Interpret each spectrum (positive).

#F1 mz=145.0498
strong (>30%): 99.044 [C5H7O2+ (loss of CH2O2)] 127.039 [C6H7O3+ (loss of H2O)] 145.049 [precursor]
medium (5-30%): 100.048
weak (<5%): 81.033 [C5H5O+ (loss of CH2O2 + H2O)] 83.013 84.054 84.079 84.959 84.990 85.030 93.076 99.081 102.031 106.063 113.028 113.087 114.060 116.044 122.017 134.083 143.154
Assignment: Ion formula C6H9O4+; adduct and structure open. A better scan would help confirm this. RT 36 s.

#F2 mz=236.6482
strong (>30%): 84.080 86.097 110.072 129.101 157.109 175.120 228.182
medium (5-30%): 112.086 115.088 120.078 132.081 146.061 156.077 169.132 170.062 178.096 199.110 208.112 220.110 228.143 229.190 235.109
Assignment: Unassigned. RT 37 s.

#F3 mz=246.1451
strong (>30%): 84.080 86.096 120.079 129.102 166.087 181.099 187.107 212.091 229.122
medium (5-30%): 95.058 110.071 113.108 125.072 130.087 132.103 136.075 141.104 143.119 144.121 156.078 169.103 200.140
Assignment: Ion formula C10H20N3O4+; adduct and structure open. A better scan would help confirm this. RT 44 s.

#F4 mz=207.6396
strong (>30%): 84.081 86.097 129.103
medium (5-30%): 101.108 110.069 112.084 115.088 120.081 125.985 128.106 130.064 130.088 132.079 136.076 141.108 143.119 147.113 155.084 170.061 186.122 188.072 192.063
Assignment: No confident match or formula. RT 46 s.

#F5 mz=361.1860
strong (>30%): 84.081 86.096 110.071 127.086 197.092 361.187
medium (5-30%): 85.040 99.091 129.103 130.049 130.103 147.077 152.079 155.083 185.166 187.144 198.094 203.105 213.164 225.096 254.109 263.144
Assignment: Small ions: 147.077 C5H11N2O3+, 130.049 C5H8NO3+, 110.071 C5H8N3+, 99.091 C5H11N2+, 86.096 C5H12N+, 85.040 C3H5N2O+, 84.081 C5H10N+. RT 47 s.

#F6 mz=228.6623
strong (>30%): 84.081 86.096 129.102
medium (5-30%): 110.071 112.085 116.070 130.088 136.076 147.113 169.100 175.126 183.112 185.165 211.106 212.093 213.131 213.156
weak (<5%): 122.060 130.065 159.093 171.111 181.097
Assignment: Unknown. RT 47 s.

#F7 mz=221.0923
strong (>30%): 84.079 86.096 130.065 [C9H8N+ (loss of C2H5NO3)] 132.044 [C8H6NO+ (loss of C3H7NO2)] 158.060 [C10H8NO+ (loss of CH5NO2)] 175.086 [C10H11N2O+ (loss of CH2O2)] 221.093 [precursor]
medium (5-30%): 107.050 [C7H7O+] 110.072 112.087 116.071 [C5H10NO2+] 120.080 [C8H10N+] 129.102 147.092 [C9H11N2+ (loss of C2H2O3)] 147.113 157.078 173.130 175.120 176.090 193.096 193.132 204.067 [C11H10NO3+ (loss of NH3)]
Assignment: C11H13N2O3+; most likely C11H12N2O3 as [M+H]+. No structure assigned. RT 49 s.
Ranked candidates for C11H12N2O3 [M+H]+: Oxindolylalanine, NC(CC1C(=O)Nc2ccccc21)C(=O)O (0.43); not listed (0.57)

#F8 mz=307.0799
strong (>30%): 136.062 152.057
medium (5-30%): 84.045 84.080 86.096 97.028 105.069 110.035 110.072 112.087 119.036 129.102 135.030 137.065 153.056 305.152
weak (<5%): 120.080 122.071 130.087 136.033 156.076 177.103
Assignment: Small ions: 153.056 C8H9O3+, 112.087 C5H10N3+, 86.096 C5H12N+, 84.080 C5H10N+, 84.045 C4H6NO+. RT 51 s.

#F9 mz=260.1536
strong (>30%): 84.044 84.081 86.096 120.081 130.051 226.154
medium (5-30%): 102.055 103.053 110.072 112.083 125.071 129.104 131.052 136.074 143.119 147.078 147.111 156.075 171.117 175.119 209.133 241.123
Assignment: Small ions: 86.096 C5H12N+, 84.081 C5H10N+, 84.044 C4H6NO+. RT 51 s.

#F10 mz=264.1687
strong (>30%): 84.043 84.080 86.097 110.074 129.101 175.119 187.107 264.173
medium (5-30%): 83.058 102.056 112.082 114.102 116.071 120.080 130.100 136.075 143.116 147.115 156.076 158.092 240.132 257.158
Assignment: Small ions: 158.092 C6H12N3O2+, 116.071 C5H10NO2+, 114.102 C5H12N3+, 102.056 C4H8NO2+, 86.097 C5H12N+, 84.080 C5H10N+. RT 53 s.

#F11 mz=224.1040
strong (>30%): 120.081 [C8H10N+] 178.098 [C9H12N3O+ (loss of CH2O2)] 224.103 [precursor]
medium (5-30%): 84.081 [C5H10N+] 86.095 103.053 [C8H7+] 121.084 129.103 173.129 179.100 206.141
weak (<5%): 101.106 110.071 122.096 133.078 141.957 147.112 150.103 175.119 188.070 207.142
Assignment: Ion formula probably C10H14N3O3+. A better scan would help confirm this. RT 54 s.

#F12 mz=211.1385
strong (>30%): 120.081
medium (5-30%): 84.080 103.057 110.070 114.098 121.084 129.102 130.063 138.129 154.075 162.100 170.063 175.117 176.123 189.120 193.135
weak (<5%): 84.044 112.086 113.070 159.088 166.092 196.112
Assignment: Losses from the precursor: 2 H2O to 175.117. RT 54 s.

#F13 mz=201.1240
strong (>30%): 86.096 [C5H12N+] 201.124 [precursor]
medium (5-30%): 84.080 87.098 110.071 114.094 120.081 [C8H10N+ (loss of CH7NO3)] 126.055 [C6H8NO2+ (loss of C3H9NO)] 128.108 [C7H14NO+ (loss of C2H3NO2)] 129.101 [C6H13N2O+ (loss of C3H4O2)] 156.076 158.089 173.129 [C8H17N2O2+ (loss of CO)] 175.118 183.114 [C9H15N2O2+ (loss of H2O)]
weak (<5%): 121.081 130.066 [C9H8N+ (loss of H9NO3)] 153.106 156.101 [C8H14NO2+ (loss of CH3NO)] 168.111 176.976 179.102
Assignment: C9H17N2O3+; most likely C9H16N2O3 as [M+H]+. No structure assigned. Class: Carboxylic acids and derivatives. RT 55 s.
Ranked candidates for C9H16N2O3 [M+H]+: CC(C)CC1N=C(O)C(CO)N=C1O (0.14); Cyclo-(Ile-Ser), CCC(C)C1NC(=O)C(CO)NC1=O (0.03); not listed (0.83)

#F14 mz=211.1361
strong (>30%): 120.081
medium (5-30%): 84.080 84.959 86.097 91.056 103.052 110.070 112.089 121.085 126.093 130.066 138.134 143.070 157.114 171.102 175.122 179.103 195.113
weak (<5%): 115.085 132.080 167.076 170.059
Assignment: Unknown. RT 57 s.

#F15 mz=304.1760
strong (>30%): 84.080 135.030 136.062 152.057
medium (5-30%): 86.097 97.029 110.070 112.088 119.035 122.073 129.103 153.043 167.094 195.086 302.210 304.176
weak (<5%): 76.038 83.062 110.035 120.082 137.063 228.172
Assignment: Ion formula probably C14H26NO6+. This spectrum alone may not be enough to confirm it. Much of the strong signal is not assigned to this ion. RT 58 s.

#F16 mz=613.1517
strong (>30%): 97.028 [C5H5O2+] 136.062 [C5H6N5+] 462.102
medium (5-30%): 98.032 137.065 152.056 250.095 268.108 348.071 444.095 463.107 613.153 [precursor]
weak (<5%): 84.081 112.053 119.036 153.061 181.050 309.038 327.048 464.105 478.109
Assignment: Ion formula C20H26N10O11P+; adduct and structure open. Class: Purine nucleotides. RT 58 s.

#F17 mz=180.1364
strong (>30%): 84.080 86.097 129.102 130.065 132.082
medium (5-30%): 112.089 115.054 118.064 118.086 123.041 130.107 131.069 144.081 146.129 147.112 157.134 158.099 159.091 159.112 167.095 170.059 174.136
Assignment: Small ions: 118.086 C5H12NO2+, 86.097 C5H12N+, 84.080 C5H10N+. RT 59 s.

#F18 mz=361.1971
strong (>30%): 84.081 [C5H10N+] 129.103 [C6H13N2O+] 361.199 [precursor]
medium (5-30%): 84.044 [C4H6NO+] 86.096 [C5H12N+] 110.071 [C5H8N3+] 112.086 127.087 [C6H11N2O+] 130.065 [C9H8N+] 155.080 159.093 [C10H11N2+] 175.121 188.072 197.089 197.166 [C11H21N2O+] 243.136 [C12H15N6+] 342.235 344.173 [C17H22N5O3+ (loss of NH3)] 359.265
weak (<5%): 118.085 242.185 359.205
Assignment: Ion formula probably C17H25N6O3+. RT 59 s.
Ranked candidates for C17H24N6O3 [M+H]+: N=C(N)NCCCC(N)C(=O)NC(Cc1c[nH]c2ccccc12)C(=O)O (0.43); not listed (0.57)

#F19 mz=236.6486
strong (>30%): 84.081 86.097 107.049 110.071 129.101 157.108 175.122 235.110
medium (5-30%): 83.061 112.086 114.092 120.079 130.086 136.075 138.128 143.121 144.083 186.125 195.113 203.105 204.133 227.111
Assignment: Unknown. RT 59 s.

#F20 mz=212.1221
strong (>30%): 84.081 [C5H10N+] 86.097 [C5H12N+] 120.081 [C8H10N+ (loss of C2H8N2S)]
medium (5-30%): 84.964 86.060 94.067 110.072 [C5H8N3+] 112.086 [C5H10N3+] 118.066 [C8H8N+ (loss of C2H10N2S)] 123.092 [C7H11N2+ (loss of C3H7NS)] 125.986 129.102 130.064 132.082 [C9H10N+ (loss of CH8N2S)] 135.087 147.111 166.088 181.137 183.150 195.088 195.113 203.106
Assignment: C10H18N3S+; most likely C10H17N3S as [M+H]+. No structure assigned. RT 59 s.
Ranked candidates for C10H17N3S [M+H]+: Pramipexole, CCCNC1CCc2nc(N)sc2C1 (0.23); not listed (0.77)

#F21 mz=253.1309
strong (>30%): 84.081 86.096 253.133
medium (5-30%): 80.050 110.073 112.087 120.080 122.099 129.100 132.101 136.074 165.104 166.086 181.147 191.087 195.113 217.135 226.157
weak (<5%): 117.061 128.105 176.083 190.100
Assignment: Small ions: 86.096 C5H12N+, 84.081 C5H10N+, 80.050 C5H6N+. RT 60 s.

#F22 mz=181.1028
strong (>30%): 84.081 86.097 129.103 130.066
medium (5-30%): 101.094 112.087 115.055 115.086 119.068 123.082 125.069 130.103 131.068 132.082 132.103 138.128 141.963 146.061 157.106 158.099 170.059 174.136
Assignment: Small ions: 132.103 C6H14NO2+, 115.055 C9H7+. RT 63 s.

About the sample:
Organism or sample type: Gordonibacter pamelaeae
Mass spectrometer: maXis
Preparation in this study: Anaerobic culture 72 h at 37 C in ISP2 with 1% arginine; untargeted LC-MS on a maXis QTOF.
Strain: 3C
Time: 72 h
Setting: anaerobic, 37 C
Method: maXis
Medium: ISP2 with 1% arginine
Dataset: UCSF E lenta cultures of 30 isolates
